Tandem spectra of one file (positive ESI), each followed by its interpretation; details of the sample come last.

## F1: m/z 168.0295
140.035 (999, C6H6NO3+ loss of CO), 168.030 (730, precursor), 97.029 (127, C5H5O2+ loss of C2HNO2), 94.029 (113, C5H4NO+ loss of C2H2O3), 141.038 (94), 112.040 (71, C5H6NO2+ loss of C2O2), 126.055 (52), 151.087 (44), 84.082 (42)
Annotation: Tentatively 2,6-Pyridinedicarboxylic acid, O=C(O)c1cccc(C(=O)O)n1 or a related isomer (C7H5NO4, [M+H]+). Class: Pyridines and derivatives. Estimated probability 0.61. Observed at 1.4 min.
Candidates for C7H5NO4 [M+H]+, with the chance of each: 2,6-Pyridinedicarboxylic acid, O=C(O)c1cccc(C(=O)O)n1 (49%); 6-formyl-5-hydroxypyridine-2-carboxylic acid, O=Cc1nc(C(=O)O)ccc1O (5%); 6-formyl-4-oxo-1H-pyridine-2-carboxylic acid, O=Cc1cc(=O)cc(C(=O)O)[nH]1 (3%); other (43%)

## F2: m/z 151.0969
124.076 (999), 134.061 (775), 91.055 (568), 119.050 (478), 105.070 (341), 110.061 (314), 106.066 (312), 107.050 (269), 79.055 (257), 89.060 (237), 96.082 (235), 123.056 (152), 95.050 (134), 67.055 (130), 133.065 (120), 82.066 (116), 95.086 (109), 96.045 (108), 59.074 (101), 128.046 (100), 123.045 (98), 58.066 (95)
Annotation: By mass alone: 106.066 C7H8N+, 96.082 C6H10N+, 89.060 C4H9O2+, 82.066 C5H8N+. Commonly read as 89.060 (polyethylene glycol unit), though other structures fit. No formula scored well. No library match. Observed at 1.4 min.

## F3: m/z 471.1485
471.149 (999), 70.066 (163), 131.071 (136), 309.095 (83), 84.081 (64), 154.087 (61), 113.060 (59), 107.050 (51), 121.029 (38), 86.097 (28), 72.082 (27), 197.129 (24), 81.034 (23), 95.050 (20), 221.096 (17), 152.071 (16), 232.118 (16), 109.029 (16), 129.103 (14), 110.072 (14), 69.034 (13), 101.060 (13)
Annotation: By mass alone: 154.087 C8H12NO2+, 152.071 C8H10NO2+, 131.071 C6H11O3+, 129.103 C6H13N2O+, 113.060 C6H9O2+, 110.072 C5H8N3+, 109.029 C6H5O2+, 107.050 C7H7O+, 101.060 C5H9O2+, 95.050 C6H7O+, 86.097 C5H12N+, 84.081 C5H10N+, 81.034 C5H5O+, 72.082 C4H10N+, 69.034 C4H5O+. Commonly read as 86.097 (leucine or isoleucine immonium), 84.081 (lysine or pipecolate immonium), though other structures fit. No formula scored well. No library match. Observed at 1.5 min.

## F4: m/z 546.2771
86.097 (999, C5H12N+), 187.061 (902, C8H11O5+), 205.071 (738, C8H13O6+), 85.029 (724, C4H5O2+), 132.102 (576, C6H14NO2+), 127.040 (466, C6H7O3+), 109.029 (382, C6H5O2+), 163.061 (372, C6H11O5+), 145.050 (324, C6H9O4+), 129.103 (275), 97.029 (253, C5H5O2+), 84.081 (229, C5H10N+), 81.034 (207, C5H5O+), 69.034 (174, C4H5O+), 72.081 (133, C4H10N+), 99.045 (128, C5H7O2+), 70.066 (124, C4H8N+), 130.087 (119, C6H12NO2+), 325.115 (104, C12H21O10+), 349.112 (96), 84.045 (61, C4H6NO+), 253.128 (60)
Annotation: Best ion formula, uncertain: C22H44NO14+. Another ion of the same compound would help confirm this. Estimated probability 0.64. Observed at 1.4 min.

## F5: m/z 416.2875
416.289 (999, precursor), 86.097 (764, C5H12N+), 72.082 (551, C4H10N+), 84.082 (494, C5H10N+), 204.135 (427, C8H18N3O3+), 129.103 (335, C6H13N2O+), 399.178 (310), 70.066 (278, C4H8N+), 315.135 (230), 185.165 (223, C10H21N2O+), 160.076 (191, C10H10NO+), 152.057 (177), 130.087 (171, C6H12NO2+), 381.167 (144), 192.102 (133, C11H14NO2+), 147.113 (132, C6H15N2O2+), 110.061 (116, C6H8NO+), 363.157 (106), 188.071 (94, C11H10NO2+), 148.112 (94, C10H14N+), 81.034 (93, C5H5O+), 146.097 (92, C10H12N+)
Annotation: Likely formula C19H37N5O5 ([M+H]+, ion C19H38N5O5+). Class: Polypeptides. Estimated probability 0.80. Observed at 1.5 min.
Candidates for C19H37N5O5 [M+H]+, with the chance of each: CC(C)CC(NC(=O)CN)C(=O)NC(C(=O)NC(CCCCN)C(=O)O)C(C)C (8%); CC(C)CC(N)C(=O)NC(C(=O)NCC(=O)NC(CCCCN)C(=O)O)C(C)C (in silico) (3%); other (89%)

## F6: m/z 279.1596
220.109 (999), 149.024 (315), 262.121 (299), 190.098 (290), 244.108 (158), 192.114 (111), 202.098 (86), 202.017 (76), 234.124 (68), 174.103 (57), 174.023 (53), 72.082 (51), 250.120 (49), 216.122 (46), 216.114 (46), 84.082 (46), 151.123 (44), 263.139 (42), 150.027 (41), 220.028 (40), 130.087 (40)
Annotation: Likely formula C16H22O4 ([M+H]+, ion C16H23O4+). Observed at 1.4 min.

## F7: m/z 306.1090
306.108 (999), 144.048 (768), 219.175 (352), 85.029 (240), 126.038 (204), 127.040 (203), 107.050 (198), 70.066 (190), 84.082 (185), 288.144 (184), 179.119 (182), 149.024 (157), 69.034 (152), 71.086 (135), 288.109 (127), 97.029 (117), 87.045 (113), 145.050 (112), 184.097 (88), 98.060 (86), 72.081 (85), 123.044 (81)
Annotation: By mass alone: 127.040 C6H7O3+, 123.044 C7H7O2+, 107.050 C7H7O+, 98.060 C5H8NO+, 97.029 C5H5O2+, 87.045 C4H7O2+, 85.029 C4H5O2+, 84.082 C5H10N+, 72.081 C4H10N+, 69.034 C4H5O+. Commonly read as 84.082 (lysine or pipecolate immonium), though other structures fit. No formula scored well. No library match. Observed at 1.4 min.

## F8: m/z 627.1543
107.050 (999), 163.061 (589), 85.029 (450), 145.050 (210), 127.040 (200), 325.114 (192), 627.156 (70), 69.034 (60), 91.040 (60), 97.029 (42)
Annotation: Candidate ion formulas, none certain: C25H32NaO17+, score 0.62; C20H36O20P+, score 0.30. Top candidate: [M+Na]+ of C25H32O17. Under C25H32NaO17+: fragments: 325.114 C12H21O10+, 163.061 C6H11O5+, 145.050 C6H9O4+, 127.040 C6H7O3+, 107.050 C7H7O+, 97.029 C5H5O2+, 91.040 C3H7O3+, 85.029 C4H5O2+, 69.034 C4H5O+. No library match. Observed at 1.4 min.

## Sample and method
Species: Cyrtopodium glutiniferum
MS platform: Q Exactive Plus
Preparation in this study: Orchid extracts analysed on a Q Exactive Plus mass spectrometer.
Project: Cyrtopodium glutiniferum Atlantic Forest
